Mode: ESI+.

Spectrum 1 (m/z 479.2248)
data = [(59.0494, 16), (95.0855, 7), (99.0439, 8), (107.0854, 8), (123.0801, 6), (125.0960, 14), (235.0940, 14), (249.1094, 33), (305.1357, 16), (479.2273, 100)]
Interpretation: C23H36NaO9+; most likely C23H36O9 as [M+Na]+. No structure assigned. A better scan would help confirm this. Retention time: 5.0 min.
Peaks:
m/z 479.2273 C23H36NaO9+ precursor
m/z 305.1357 C15H22NaO5+ loss of C8H14O4
m/z 249.1094 C12H18NaO4+
m/z 235.0940 C11H16NaO4+
m/z 123.0801 C8H11O+
m/z 107.0854 C8H11+
m/z 99.0439 C5H7O2+
m/z 95.0855 C7H11+
m/z 59.0494 C3H7O+

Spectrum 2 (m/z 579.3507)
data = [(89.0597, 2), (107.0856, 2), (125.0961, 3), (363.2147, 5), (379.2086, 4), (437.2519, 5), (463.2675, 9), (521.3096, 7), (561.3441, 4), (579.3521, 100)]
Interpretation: Low-mass fragments fit 107.0856 C8H11+, 89.0597 C4H9O2+. Possible markers: 89.0597 (polyethylene glycol unit). No confident formula. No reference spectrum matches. Retention time: 5.0 min.

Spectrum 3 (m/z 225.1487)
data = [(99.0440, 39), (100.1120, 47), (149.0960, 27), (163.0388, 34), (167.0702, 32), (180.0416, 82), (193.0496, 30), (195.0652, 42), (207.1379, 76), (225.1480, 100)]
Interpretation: C13H21O3+; most likely C13H20O3 as [M+H]+. No structure assigned. Retention time: 5.0 min.
Peaks:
m/z 225.1480 C13H21O3+ precursor
m/z 207.1379 C13H19O2+ loss of H2O
m/z 167.0702 C9H11O3+ loss of C4H10
m/z 149.0960 C10H13O+ loss of C3H8O2
m/z 99.0440 C5H7O2+ loss of C8H14O

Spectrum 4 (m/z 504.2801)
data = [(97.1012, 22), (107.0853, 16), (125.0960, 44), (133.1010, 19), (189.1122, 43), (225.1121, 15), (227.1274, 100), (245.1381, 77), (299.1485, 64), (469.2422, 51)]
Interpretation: Ion formula probably C24H42NO10+. Retention time: 5.0 min.
Peaks:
m/z 469.2422 C24H37O9+ loss of H2O + NH3
m/z 299.1485 C15H23O6+
m/z 245.1381 C12H21O5+
m/z 227.1274 C12H19O4+
m/z 225.1121 C12H17O4+
m/z 189.1122 C9H17O4+
m/z 133.1010 C10H13+
m/z 107.0853 C8H11+
m/z 97.1012 C7H13+

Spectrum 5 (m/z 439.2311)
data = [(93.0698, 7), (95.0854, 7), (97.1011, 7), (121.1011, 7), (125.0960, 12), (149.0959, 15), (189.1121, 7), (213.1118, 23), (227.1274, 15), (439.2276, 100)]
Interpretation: Ion formula probably C21H36NaO8+. A better scan would help confirm this. Retention time: 5.0 min.
Peaks:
m/z 439.2276 C21H36NaO8+ precursor
m/z 227.1274 C12H19O4+
m/z 213.1118 C11H17O4+
m/z 189.1121 C9H17O4+
m/z 149.0959 C10H13O+
m/z 97.1011 C7H13+
m/z 95.0854 C7H11+
m/z 93.0698 C7H9+

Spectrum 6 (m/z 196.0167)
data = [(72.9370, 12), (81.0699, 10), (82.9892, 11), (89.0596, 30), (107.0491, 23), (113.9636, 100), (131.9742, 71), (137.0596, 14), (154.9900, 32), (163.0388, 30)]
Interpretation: Likely iron adduct ion: FeC6H10N3O+. Retention time: 5.0 min.

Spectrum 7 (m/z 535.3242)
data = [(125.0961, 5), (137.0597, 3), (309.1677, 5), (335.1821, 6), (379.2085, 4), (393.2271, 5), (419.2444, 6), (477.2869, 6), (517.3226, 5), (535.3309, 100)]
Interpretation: Low-mass fragments fit 137.0597 C8H9O2+. No confident formula. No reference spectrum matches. Retention time: 5.0 min.

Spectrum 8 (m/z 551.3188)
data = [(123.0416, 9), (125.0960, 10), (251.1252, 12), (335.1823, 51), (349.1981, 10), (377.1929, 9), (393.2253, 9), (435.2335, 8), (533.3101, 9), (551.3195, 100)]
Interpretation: Ion formula probably C28H48NaO9+. Retention time: 5.0 min.
Peaks:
m/z 551.3195 C28H48NaO9+ precursor
m/z 435.2335 C22H36NaO7+ loss of C6H12O2
m/z 393.2253 C20H34NaO6+ loss of C8H14O3
m/z 377.1929 C19H30NaO6+ loss of C9H18O3
m/z 349.1981 C18H30NaO5+
m/z 335.1823 C17H28NaO5+
m/z 251.1252 C12H20NaO4+
m/z 123.0416 C5H8NaO2+

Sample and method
Source given for the study: built environment
Acquired on: Q Exactive
Method: C18 positive ESI Q Exactive Plus
Surface location: door_handle_labOrOffice
Material: linoleum surface swab
Extract: 50% ethanol
Setting: office building
Title: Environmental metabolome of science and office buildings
